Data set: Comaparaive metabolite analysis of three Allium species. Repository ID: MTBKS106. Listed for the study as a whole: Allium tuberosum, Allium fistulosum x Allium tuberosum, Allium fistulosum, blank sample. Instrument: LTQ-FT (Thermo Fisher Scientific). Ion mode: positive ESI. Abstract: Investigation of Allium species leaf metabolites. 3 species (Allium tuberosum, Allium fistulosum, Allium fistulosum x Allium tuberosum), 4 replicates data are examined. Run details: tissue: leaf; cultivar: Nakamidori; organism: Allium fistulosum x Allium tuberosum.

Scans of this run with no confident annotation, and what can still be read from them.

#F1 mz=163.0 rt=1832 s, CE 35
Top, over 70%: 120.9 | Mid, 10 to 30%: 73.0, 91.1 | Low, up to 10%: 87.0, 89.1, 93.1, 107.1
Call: Likely inorganic or metal-containing ion. This scan alone may not settle the call. Confidence 0.78.

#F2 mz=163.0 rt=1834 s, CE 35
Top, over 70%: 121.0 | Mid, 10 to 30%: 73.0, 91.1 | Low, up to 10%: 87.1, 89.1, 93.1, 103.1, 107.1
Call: Likely inorganic or metal-containing ion. This scan alone may not settle the call. Confidence 0.78.

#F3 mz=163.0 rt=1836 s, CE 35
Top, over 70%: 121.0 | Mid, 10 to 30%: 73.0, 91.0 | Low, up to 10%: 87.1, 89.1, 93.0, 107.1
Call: Likely inorganic or metal-containing ion. This scan alone may not settle the call. Confidence 0.77.

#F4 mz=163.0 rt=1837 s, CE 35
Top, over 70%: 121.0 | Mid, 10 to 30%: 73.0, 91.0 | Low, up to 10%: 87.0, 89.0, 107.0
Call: Likely inorganic or metal-containing ion. This scan alone may not settle the call. Confidence 0.78.

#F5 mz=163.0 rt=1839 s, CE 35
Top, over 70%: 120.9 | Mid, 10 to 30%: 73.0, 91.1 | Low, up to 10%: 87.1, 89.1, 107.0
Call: Likely inorganic or metal-containing ion. This scan alone may not settle the call. Confidence 0.78.

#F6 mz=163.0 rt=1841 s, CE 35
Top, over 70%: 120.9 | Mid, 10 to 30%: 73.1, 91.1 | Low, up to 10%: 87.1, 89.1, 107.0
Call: Likely inorganic or metal-containing ion. Confidence 0.80.

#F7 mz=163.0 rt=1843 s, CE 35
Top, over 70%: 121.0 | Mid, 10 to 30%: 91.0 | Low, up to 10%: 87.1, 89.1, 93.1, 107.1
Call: Likely inorganic or metal-containing ion. This scan alone may not settle the call. Confidence 0.78. The spectrum may be mixed.

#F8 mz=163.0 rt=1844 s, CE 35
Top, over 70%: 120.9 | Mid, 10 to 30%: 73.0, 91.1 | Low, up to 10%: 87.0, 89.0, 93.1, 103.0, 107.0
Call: Likely inorganic or metal-containing ion. This scan alone may not settle the call. Confidence 0.77.
